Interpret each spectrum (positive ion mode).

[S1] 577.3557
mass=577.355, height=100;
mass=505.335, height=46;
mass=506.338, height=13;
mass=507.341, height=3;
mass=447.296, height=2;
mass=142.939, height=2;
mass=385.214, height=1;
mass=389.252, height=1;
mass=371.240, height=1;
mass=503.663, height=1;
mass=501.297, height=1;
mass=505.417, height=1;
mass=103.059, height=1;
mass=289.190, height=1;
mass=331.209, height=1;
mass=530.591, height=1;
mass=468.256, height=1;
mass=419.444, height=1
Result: Best ion formula, uncertain: C40H46N2Na+. This ion alone may not settle the call. Retention time: 5.3 min.

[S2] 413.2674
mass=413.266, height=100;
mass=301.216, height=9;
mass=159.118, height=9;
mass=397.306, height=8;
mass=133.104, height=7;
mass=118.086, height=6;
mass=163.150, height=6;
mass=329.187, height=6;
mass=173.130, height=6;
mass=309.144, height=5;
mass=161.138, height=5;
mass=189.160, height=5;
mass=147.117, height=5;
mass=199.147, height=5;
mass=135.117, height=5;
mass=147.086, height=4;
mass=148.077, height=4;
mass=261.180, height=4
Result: Main product ions: 159.118 C12H15+, 147.117 C11H15+, 135.117 C10H15+. Best ion formula, uncertain: C24H38NaO4+. Retention time: 5.4 min.

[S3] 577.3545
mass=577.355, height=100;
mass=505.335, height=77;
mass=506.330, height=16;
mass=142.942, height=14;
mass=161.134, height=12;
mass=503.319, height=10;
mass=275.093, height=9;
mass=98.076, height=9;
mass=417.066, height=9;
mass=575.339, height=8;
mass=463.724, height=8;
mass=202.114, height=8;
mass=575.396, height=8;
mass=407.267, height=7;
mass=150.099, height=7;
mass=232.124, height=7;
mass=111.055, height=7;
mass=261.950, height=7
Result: Small ions: 161.134 C12H17+. Formula: undetermined. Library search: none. Retention time: 5.5 min.

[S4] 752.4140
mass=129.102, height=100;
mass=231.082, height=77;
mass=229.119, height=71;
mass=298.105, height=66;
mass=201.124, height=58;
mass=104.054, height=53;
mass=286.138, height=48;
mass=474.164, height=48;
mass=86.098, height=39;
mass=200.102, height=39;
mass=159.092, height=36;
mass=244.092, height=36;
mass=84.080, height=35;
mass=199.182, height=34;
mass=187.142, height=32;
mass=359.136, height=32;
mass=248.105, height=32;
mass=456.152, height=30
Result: Small ions: 159.092 C10H11N2+, 86.098 C5H12N+. Often a marker: 159.092 (tryptophan immonium), 86.098 (leucine or isoleucine immonium); isomers are possible. Formula: undetermined. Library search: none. Retention time: 5.5 min.

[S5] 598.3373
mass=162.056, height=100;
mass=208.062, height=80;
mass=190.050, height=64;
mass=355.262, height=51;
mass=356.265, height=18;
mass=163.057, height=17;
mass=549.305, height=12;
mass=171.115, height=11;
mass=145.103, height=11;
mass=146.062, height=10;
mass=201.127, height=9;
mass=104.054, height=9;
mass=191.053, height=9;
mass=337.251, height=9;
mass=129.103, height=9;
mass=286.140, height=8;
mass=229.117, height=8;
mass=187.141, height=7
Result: Formula: undetermined. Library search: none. Retention time: 5.9 min.

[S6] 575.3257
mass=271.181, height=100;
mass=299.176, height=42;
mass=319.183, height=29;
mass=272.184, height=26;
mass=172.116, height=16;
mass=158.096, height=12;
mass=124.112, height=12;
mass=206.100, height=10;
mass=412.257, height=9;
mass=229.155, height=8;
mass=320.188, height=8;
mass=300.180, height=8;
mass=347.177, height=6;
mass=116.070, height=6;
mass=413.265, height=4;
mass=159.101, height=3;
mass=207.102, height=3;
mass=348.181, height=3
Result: Small ions: 158.096 C11H12N+, 124.112 C8H14N+, 116.070 C5H10NO2+. Formula: undetermined. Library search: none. Retention time: 5.9 min.

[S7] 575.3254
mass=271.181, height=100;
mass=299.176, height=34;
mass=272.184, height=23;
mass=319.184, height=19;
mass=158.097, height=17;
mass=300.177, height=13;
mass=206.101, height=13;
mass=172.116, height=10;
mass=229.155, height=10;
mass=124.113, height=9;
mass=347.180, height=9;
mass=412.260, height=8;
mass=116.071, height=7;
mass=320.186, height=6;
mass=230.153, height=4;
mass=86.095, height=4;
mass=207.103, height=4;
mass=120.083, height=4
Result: Small ions: 158.097 C11H12N+, 124.113 C8H14N+, 116.071 C5H10NO2+. Formula: undetermined. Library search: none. Retention time: 5.9 min.

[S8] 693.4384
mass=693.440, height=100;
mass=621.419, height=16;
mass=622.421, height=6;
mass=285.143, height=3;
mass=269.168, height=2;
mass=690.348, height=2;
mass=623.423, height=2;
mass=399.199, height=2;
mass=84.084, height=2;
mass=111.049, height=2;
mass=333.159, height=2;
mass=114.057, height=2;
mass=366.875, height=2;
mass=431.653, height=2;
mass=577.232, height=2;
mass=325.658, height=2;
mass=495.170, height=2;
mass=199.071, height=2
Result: Best ion formula, uncertain: C33H66NaO13+. This ion alone may not settle the call. Retention time: 5.9 min.

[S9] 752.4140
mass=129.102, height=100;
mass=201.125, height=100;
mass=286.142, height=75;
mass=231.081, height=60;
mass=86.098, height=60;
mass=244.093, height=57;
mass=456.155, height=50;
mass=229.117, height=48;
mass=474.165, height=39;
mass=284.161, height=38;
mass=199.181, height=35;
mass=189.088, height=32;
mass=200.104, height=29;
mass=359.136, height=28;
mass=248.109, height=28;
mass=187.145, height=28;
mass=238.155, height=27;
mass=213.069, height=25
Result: Small ions: 86.098 C5H12N+. Often a marker: 86.098 (leucine or isoleucine immonium); isomers are possible. Formula: undetermined. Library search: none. Retention time: 6.0 min.

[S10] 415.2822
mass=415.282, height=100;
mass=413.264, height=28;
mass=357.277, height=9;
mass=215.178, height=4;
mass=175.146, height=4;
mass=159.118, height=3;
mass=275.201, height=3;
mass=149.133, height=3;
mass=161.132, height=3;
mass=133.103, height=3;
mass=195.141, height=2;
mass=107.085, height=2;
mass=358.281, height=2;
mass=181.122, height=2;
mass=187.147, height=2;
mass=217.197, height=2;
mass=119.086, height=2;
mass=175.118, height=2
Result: Fragments: 357.277 C22H38NaO2+, 275.201 C18H27O2+, 181.122 C11H17O2+, 159.118 C12H15+, 149.133 C11H17+, 107.085 C8H11+. The ion is C24H40NaO4+. Retention time: 6.1 min.

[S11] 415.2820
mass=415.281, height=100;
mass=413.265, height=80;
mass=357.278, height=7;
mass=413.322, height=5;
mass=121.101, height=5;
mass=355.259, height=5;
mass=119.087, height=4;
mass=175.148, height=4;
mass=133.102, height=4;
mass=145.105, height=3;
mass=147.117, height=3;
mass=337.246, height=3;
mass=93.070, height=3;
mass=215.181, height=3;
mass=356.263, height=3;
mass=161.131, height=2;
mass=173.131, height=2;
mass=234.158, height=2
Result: Assigned ions: 355.259 C22H36NaO2+, 175.148 C13H19+, 133.102 C10H13+, 121.101 C9H13+. The ion is C24H40NaO4+. Retention time: 6.1 min.

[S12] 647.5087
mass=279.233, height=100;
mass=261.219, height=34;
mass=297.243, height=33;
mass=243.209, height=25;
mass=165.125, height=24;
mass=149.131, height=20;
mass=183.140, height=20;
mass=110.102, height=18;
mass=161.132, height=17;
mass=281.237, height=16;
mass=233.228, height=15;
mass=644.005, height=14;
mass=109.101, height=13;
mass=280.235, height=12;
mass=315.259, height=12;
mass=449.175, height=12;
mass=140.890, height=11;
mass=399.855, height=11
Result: Peaks explained: 297.243 C18H33O3+, 279.233 C18H31O2+, 233.228 C17H29+. Best ion formula, uncertain: C36H71O9+. Much of the strong signal is not assigned to this ion. Retention time: 6.1 min.

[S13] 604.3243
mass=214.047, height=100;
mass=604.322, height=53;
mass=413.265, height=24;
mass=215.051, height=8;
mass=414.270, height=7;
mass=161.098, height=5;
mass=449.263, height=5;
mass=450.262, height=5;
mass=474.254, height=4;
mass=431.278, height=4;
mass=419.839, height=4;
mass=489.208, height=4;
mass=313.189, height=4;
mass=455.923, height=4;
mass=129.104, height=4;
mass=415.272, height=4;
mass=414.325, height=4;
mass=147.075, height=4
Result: C34H47NNaO7+; most likely C34H47NO7 as [M+Na]+. No structure assigned. Class: Steroids and steroid derivatives. This ion alone may not settle the call. Retention time: 6.2 min.

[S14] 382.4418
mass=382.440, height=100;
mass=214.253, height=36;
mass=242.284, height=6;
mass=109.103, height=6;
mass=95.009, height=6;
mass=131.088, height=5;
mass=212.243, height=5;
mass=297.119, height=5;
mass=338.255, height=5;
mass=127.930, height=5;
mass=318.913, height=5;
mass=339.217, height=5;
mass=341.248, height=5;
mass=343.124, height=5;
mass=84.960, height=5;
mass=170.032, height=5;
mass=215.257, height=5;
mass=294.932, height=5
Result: Peaks explained: 242.284 C16H36N+, 214.253 C14H32N+. [M]+ of C26H56N; a weak lead is Didodecyl-dimethylammonium, CCCCCCCCCCCC[N+](C)(C)CCCCCCCCCCCC or something close to it. Retention time: 8.2 min.

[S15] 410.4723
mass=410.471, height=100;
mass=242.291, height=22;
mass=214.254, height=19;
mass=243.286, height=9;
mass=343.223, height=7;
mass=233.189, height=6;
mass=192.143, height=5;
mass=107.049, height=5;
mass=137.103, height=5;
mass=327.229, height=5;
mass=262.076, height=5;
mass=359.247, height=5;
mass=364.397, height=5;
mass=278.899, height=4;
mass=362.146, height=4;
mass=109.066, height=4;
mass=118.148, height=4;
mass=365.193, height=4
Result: Best ion formula, uncertain: C28H60N+. Retention time: 8.7 min.

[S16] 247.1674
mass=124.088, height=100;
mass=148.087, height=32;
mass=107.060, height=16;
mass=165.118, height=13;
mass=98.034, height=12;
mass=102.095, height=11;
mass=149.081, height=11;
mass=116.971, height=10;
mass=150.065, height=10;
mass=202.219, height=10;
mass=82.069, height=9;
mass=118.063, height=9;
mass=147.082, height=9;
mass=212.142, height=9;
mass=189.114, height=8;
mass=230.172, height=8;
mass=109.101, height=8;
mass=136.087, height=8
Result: The ion is C12H19N6+. A better scan would help confirm this. Retention time: 9.0 min.

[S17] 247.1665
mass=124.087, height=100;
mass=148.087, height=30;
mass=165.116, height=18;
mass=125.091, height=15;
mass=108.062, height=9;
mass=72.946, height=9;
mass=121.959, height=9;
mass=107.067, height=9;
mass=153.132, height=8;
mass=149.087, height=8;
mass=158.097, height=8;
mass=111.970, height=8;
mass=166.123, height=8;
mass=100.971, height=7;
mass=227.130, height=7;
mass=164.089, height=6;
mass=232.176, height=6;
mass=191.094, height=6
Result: The ion is C12H19N6+. A better scan would help confirm this. Retention time: 9.0 min.

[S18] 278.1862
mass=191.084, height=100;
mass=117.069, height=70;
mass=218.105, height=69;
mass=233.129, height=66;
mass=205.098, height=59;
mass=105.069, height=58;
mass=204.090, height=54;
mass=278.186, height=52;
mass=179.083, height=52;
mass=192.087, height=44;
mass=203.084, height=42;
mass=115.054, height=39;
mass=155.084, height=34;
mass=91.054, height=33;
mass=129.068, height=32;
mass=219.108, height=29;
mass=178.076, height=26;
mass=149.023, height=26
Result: Mass differences fit C2H7N to 233.129. Small ions: 91.054 C7H7+. Often a marker: 91.054 (benzyl or tropylium); isomers are possible. Formula: undetermined. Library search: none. Retention time: 9.5 min.

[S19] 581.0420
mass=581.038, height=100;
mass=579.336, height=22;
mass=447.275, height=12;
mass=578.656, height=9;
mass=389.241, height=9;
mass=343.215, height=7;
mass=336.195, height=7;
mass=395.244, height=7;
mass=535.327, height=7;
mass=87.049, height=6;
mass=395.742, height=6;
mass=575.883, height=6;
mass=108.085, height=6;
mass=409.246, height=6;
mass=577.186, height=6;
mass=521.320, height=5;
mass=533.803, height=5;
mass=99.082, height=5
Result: Best ion formula, uncertain: C15H23N2O18P2+. Retention time: 9.5 min.

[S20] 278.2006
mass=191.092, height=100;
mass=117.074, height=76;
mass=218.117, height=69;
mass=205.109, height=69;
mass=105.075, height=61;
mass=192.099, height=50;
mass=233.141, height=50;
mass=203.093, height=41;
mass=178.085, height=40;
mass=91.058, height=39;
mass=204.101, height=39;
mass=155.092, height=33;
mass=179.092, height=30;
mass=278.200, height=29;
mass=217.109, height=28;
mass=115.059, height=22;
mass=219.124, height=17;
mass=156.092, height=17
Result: Formula: undetermined. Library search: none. Retention time: 11.1 min.

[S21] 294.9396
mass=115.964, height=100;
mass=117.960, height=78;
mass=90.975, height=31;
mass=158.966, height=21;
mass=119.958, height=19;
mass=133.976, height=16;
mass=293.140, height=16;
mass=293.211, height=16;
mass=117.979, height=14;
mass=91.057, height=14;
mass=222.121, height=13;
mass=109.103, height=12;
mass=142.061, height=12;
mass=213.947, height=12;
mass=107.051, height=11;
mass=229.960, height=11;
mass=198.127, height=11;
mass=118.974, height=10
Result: Formula: undetermined. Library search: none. Retention time: 12.3 min.

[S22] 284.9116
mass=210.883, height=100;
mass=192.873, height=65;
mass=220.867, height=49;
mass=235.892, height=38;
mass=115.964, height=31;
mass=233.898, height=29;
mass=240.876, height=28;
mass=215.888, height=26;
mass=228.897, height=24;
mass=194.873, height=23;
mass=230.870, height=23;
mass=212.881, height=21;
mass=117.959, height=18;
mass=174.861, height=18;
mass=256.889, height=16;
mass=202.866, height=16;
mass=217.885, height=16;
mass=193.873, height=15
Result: Likely inorganic or metal-containing ion. A better scan would help confirm this. Retention time: 13.0 min.

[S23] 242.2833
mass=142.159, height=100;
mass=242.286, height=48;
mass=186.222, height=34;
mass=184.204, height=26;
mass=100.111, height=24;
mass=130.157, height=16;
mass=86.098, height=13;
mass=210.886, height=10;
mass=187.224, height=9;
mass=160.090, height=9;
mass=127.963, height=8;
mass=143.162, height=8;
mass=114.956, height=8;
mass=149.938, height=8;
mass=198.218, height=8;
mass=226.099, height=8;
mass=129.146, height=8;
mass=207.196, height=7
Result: Mass differences fit C4H8 to 186.222. The ion is C16H36N+. Class: Organonitrogen compounds. A better scan would help confirm this. Retention time: 13.9 min.

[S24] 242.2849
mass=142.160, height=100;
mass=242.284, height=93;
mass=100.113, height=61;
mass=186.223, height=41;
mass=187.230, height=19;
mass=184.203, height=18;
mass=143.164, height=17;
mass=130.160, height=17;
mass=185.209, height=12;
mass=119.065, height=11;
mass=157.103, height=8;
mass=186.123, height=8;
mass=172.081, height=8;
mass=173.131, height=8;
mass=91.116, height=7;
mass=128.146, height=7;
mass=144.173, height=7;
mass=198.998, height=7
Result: Mass differences fit C4H8 to 186.223. The ion is C16H36N+. Class: Organonitrogen compounds. A better scan would help confirm this. Retention time: 14.0 min.

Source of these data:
Sample origin: Mus musculus
Instrument: maXis
Treatment stage: Treatment
Treatment: HMO in drinking water
Material: feces
Time: day of treatment: d3
Method: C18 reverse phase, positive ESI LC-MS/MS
